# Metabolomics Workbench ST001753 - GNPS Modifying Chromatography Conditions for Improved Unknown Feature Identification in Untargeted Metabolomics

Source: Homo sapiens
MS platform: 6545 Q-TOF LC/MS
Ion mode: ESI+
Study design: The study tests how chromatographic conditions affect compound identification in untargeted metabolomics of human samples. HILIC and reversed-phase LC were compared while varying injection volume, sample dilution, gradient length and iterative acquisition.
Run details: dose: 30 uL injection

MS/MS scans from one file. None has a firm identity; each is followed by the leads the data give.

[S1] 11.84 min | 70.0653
Vs, >70%	70.066 [C4H8N+ precursor]
M, 10-30%	41.039 [C3H5+ (loss of CH3N)] / 43.055 [C3H7+ (loss of HCN)]
W, <10%	42.035 / 53.038 [C4H5+ (loss of NH3)] / 54.963 / 68.050
Interpretation: Ion formula C4H8N+; adduct and structure open.

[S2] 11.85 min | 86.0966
Vs, >70%	41.039 [C3H5+ (loss of C2H7N)]
S, 30-70%	43.055 [C3H7+ (loss of C2H5N)] / 44.050 [C2H6N+ (loss of C3H6)] / 56.050 / 57.058
M, 10-30%	42.035 [C2H4N+ (loss of C3H8)] / 43.019 / 69.034 / 69.069 [C5H9+ (loss of NH3)] / 86.095
W, <10%	43.953 / 44.013 / 44.993 / 57.940 / 57.987 / 58.066 [C3H8N+ (loss of C2H4)] / 58.995
Interpretation: Ion C5H12N+, likely [M+H]+ of C5H11N; structure open.
Candidates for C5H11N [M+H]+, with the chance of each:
  1-propylaziridine, CCCN1CC1, p=5%
  3-methylbutan-1-imine, CC(C)CC=N, p=5%
  pentan-2-imine, CCCC(C)=N, p=4%
  none of these, p=86%

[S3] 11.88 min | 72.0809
Vs, >70%	42.034 [C2H4N+ (loss of C2H6)] / 55.054 [C4H7+ (loss of NH3)] / 57.058
S, 30-70%	56.051
M, 10-30%	44.050 [C2H6N+ (loss of C2H4)] / 55.934 / 72.080 [C4H10N+ precursor]
W, <10%	53.038 / 55.958
Interpretation: Ion C4H10N+, likely [M+H]+ of C4H9N; structure open.

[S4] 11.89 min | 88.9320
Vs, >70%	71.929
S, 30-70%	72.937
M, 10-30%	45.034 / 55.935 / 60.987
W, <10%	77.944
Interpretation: Reads as inorganic or metal-containing ion.

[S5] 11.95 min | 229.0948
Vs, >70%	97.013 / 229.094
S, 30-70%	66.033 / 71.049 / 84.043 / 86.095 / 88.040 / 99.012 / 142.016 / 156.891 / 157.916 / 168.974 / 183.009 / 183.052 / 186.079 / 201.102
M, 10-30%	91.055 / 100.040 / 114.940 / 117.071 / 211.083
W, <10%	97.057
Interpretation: Mass differences fit H2O to 211.083, C2H6O to 183.052. Small ions: 88.040 C3H6NO2+, 71.049 C4H7O+.

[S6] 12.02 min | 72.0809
Vs, >70%	57.057
S, 30-70%	42.034 [C2H4N+ (loss of C2H6)] / 55.054 [C4H7+ (loss of NH3)]
M, 10-30%	56.049 [C3H6N+ (loss of CH4)] / 72.080
W, <10%	43.455 / 55.934 / 55.957
Interpretation: Ion C4H10N+, likely [M+H]+ of C4H9N; structure open.

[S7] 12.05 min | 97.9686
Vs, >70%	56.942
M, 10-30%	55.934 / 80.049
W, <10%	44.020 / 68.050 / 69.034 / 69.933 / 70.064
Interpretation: Reads as inorganic or metal-containing ion.

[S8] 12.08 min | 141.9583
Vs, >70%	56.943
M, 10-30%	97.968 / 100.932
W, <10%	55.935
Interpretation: Reads as inorganic or metal-containing ion.

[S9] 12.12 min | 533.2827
Vs, >70%	533.282 [C24H37N8O6+ precursor]
W, <10%	70.065 [C4H8N+] / 110.072 / 112.087 [C5H10N3+] / 121.050 / 137.068 / 166.062 [C7H8N3O2+] / 195.088 / 217.098 / 226.155 [C11H20N3O2+] / 255.144 [C11H19N4O3+] / 262.117 [C13H16N3O3+] / 272.169 [C9H20N8O2+•] / 280.138 / 351.204 / 390.222 [C15H30N6O6+•] / 391.210 / 398.162 / 398.195 / 401.194 / 407.201 [C18H27N6O5+] / 418.219 [C19H28N7O4+] / 436.228 [C19H30N7O5+ (loss of C5H7NO)] / 496.734 / 505.243 / 516.256 [C24H34N7O6+ (loss of NH3)] / 524.757 / 525.254
Interpretation: Ion formula probably C24H37N8O6+.

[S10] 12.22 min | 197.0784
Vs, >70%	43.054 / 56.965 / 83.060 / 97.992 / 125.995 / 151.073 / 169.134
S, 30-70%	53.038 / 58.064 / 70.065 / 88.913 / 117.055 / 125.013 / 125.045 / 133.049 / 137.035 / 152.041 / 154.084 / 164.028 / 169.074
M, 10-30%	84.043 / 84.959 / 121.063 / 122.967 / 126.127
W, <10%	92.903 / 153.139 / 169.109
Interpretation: Mass differences fit CH2O2 to 151.073. Small ions: 43.054 C3H7+.

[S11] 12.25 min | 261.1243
Vs, >70%	158.060 [C10H8NO+]
S, 30-70%	116.071 [C5H10NO2+] / 175.087 [C10H11N2O+ (loss of C4H6O2)]
M, 10-30%	58.066 [C3H8N+] / 70.065 [C4H8N+] / 84.081 [C5H10N+] / 130.065 [C9H8N+] / 132.045 [C8H6NO+] / 160.076 [C10H10NO+] / 215.118 [C13H15N2O+ (loss of CH2O2)] / 261.125 [C14H17N2O3+ precursor]
W, <10%	72.081 [C4H10N+] / 98.060 [C5H8NO+] / 128.070 [C6H10NO2+] / 146.059 / 157.076 [C10H9N2+] / 176.070 [C10H10NO2+ (loss of C4H7NO)] / 186.055 [C11H8NO2+ (loss of C3H9NO)]
Interpretation: Ion C14H17N2O3+, likely [M+H]+ of C14H16N2O3; structure open. Class: Carboxylic acids and derivatives.
Candidates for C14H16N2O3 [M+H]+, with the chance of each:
  CC1(C)NC(C(=O)O)CC12C(O)=Nc1ccccc12 (in silico), p=13%
  CCC1NC(C(=O)O)CC12C(=O)Nc1ccccc12 (in silico), p=5%
  none of these, p=82%

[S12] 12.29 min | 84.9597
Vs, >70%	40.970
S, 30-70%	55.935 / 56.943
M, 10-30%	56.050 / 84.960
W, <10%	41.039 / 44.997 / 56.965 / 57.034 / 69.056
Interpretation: Reads as inorganic or metal-containing ion.

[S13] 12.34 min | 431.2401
Vs, >70%	285.135 [C15H17N4O2+]
S, 30-70%	110.071 [C5H8N3+] / 257.140 [C14H17N4O+] / 431.239 [C21H31N6O4+ precursor]
M, 10-30%	129.102 [C6H13N2O+] / 294.179 [C13H22N6O2+•]
W, <10%	70.065 [C4H8N+] / 111.074 / 120.079 / 130.086 [C6H12NO2+] / 138.065 [C6H8N3O+] / 147.114 [C6H15N2O2+] / 201.086 / 227.127 [C12H19O4+] / 258.141 / 268.111 / 286.139 / 303.145 [C15H19N4O3+] / 395.217 [C21H27N6O2+ (loss of 2 H2O)] / 413.230 [C21H29N6O3+ (loss of H2O)]
Interpretation: [M+H]+ of C21H30N6O4; probably NCCCCC(NC(=O)C(Cc1ccccc1)NC(=O)C(N)Cc1cnc[nH]1)C(=O)O or a near isomer.
Candidates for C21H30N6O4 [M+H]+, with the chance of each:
  NCCCCC(NC(=O)C(Cc1ccccc1)NC(=O)C(N)Cc1cnc[nH]1)C(=O)O, p=75%
  none of these, p=25%

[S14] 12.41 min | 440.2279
Vs, >70%	58.066 [C3H8N+]
S, 30-70%	422.217 [C22H32NO7+ (loss of H2O)] / 440.227 [C22H34NO8+ precursor]
W, <10%	201.128 [C14H17O+] / 246.185 [C16H24NO+] / 423.220
Interpretation: [M+H]+ of C22H33NO8; a weak lead is CN(C)CC(c1ccc(OC2OC(C(=O)O)C(O)C(O)C2O)cc1)C1(O)CCCCC1 or something close to it. Class: Organooxygen compounds.
Candidates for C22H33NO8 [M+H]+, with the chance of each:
  CN(C)CC(c1ccc(OC2OC(C(=O)O)C(O)C(O)C2O)cc1)C1(O)CCCCC1, p=68%
  none of these, p=32%

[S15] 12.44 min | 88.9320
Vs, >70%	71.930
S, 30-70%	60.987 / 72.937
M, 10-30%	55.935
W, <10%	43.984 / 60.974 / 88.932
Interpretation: Reads as inorganic or metal-containing ion.

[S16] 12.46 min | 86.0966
Vs, >70%	41.039 [C3H5+ (loss of C2H7N)] / 44.050 [C2H6N+ (loss of C3H6)]
S, 30-70%	57.058 / 86.097 [C5H12N+ precursor]
M, 10-30%	42.035 / 43.054 [C3H7+ (loss of C2H5N)] / 44.994 / 56.049 [C3H6N+ (loss of C2H6)] / 71.075
W, <10%	40.970 / 43.041 / 46.029 / 69.008 / 69.069 [C5H9+ (loss of NH3)] / 70.066 [C4H8N+ (loss of CH4)]
Interpretation: Ion C5H12N+, likely [M+H]+ of C5H11N; structure open.
Candidates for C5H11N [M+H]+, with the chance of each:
  1-propylaziridine, CCCN1CC1, p=5%
  3-methylbutan-1-imine, CC(C)CC=N, p=5%
  pentan-2-imine, CCCC(C)=N, p=4%
  none of these, p=86%

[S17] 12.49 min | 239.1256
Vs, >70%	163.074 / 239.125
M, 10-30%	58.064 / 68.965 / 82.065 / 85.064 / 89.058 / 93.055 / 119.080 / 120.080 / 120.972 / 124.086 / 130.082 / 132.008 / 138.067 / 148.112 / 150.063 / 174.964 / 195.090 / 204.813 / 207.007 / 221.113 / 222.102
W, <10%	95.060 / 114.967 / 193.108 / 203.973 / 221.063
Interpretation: Small ions: 148.112 C10H14N+, 120.080 C8H10N+, 95.060 C5H7N2+, 93.055 C3H9O3+, 82.065 C5H8N+, 58.064 C3H8N+. Possible markers: 120.080 (phenylalanine immonium).

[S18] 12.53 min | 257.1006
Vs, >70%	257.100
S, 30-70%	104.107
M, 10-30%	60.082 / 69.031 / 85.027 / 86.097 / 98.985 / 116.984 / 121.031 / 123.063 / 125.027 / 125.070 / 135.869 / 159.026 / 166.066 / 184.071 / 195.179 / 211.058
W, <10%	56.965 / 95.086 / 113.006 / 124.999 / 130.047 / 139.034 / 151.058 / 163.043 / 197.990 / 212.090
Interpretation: Mass differences fit C2H6O to 211.058. Small ions: 104.107 C5H14NO+, 86.097 C5H12N+. Possible markers: 104.107 (choline).

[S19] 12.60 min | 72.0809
Vs, >70%	57.058
S, 30-70%	42.034 [C2H4N+ (loss of C2H6)] / 55.054 [C4H7+ (loss of NH3)] / 56.050 [C3H6N+ (loss of CH4)]
M, 10-30%	44.050 [C2H6N+ (loss of C2H4)] / 72.081 [C4H10N+ precursor]
W, <10%	53.039
Interpretation: Ion C4H10N+, likely [M+H]+ of C4H9N; structure open.
